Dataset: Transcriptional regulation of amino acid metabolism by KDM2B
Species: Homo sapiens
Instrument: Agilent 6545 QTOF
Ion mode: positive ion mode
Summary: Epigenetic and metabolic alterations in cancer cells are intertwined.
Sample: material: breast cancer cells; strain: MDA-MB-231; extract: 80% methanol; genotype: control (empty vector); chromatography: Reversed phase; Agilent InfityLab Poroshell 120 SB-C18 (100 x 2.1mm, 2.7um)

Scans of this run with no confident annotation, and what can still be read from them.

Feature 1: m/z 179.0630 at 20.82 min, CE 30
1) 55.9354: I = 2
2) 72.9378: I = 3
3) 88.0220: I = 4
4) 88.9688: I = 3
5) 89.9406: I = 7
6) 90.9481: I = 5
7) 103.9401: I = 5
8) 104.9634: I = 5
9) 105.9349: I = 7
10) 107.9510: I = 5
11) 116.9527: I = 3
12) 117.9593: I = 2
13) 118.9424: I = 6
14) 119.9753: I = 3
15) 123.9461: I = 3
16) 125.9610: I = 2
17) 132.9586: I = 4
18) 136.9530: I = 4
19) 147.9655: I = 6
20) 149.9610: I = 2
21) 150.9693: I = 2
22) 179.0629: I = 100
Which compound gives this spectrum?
Likely inorganic or metal-containing ion. Estimated probability 0.80.

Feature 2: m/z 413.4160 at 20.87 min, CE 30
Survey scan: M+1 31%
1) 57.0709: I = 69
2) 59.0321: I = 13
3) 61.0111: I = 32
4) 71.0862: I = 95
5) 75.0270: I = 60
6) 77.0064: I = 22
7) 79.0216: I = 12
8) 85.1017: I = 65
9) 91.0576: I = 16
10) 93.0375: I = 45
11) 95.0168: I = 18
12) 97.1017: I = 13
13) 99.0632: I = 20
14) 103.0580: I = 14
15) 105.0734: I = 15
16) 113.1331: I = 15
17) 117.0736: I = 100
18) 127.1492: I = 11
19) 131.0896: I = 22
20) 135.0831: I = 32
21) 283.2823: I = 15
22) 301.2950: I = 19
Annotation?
Small ions: 113.1331 C8H17+, 97.1017 C7H13+, 85.1017 C6H13+, 71.0862 C5H11+.

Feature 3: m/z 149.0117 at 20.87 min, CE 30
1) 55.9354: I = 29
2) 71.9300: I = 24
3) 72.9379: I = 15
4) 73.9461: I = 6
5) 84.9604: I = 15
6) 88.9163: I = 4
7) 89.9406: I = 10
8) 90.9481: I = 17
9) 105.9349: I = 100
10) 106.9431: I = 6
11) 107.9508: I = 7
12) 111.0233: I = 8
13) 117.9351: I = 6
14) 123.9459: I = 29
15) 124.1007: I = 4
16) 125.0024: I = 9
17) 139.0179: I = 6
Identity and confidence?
Likely inorganic or metal-containing ion. Estimated probability 0.80.

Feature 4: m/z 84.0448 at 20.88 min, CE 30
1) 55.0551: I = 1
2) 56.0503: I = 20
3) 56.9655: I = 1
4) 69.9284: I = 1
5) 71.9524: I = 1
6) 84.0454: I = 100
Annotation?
Neutral losses: CO to 56.0503. Small ions: 56.0503 C3H6N+.

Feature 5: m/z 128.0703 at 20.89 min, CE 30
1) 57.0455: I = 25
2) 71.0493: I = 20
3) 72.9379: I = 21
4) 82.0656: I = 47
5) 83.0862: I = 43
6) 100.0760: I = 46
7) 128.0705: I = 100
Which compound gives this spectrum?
Ion C6H10NO2+, likely [M+H]+ of C6H9NO2; structure open. Estimated probability 0.78.
Possible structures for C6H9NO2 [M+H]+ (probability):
0.12 5-hydroxy-4-methyl-2,3-dihydro-1H-pyridin-6-one, CC1=C(O)C(=O)NCC1
0.88 not listed
Annotated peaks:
71.0493 C4H7O+ (loss of C2H3NO)
82.0656 C5H8N+ (loss of CH2O2)
100.0760 C5H10NO+ (loss of CO)
128.0705 precursor

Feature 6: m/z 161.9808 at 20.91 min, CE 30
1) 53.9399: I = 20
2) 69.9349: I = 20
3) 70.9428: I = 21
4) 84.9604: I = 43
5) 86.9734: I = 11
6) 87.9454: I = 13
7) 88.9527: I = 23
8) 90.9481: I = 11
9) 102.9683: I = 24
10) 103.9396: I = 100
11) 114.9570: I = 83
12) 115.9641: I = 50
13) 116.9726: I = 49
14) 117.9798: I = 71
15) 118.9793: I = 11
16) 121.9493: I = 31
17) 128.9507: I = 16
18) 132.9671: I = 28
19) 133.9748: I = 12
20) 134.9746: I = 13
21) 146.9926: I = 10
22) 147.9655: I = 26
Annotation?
Likely inorganic or metal-containing ion. Estimated probability 0.80.

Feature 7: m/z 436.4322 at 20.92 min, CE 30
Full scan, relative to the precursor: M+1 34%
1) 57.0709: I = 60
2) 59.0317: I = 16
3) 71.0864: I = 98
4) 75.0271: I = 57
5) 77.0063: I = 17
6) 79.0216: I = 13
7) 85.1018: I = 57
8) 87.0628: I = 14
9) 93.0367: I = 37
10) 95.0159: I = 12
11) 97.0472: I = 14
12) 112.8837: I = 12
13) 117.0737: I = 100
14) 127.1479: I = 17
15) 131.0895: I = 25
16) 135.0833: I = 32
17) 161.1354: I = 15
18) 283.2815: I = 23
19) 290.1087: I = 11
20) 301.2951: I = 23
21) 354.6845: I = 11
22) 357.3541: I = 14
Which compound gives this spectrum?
Small ions: 85.1018 C6H13+, 71.0864 C5H11+.

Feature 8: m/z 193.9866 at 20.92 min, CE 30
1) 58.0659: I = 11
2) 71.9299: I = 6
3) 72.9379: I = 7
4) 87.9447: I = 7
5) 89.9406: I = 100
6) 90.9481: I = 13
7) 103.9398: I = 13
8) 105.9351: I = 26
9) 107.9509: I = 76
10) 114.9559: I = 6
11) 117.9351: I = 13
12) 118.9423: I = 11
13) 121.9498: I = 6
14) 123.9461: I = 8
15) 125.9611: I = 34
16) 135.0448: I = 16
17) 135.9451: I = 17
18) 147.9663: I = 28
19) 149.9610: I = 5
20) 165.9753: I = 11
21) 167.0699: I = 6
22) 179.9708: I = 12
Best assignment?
Likely inorganic or metal-containing ion. Estimated probability 0.80.
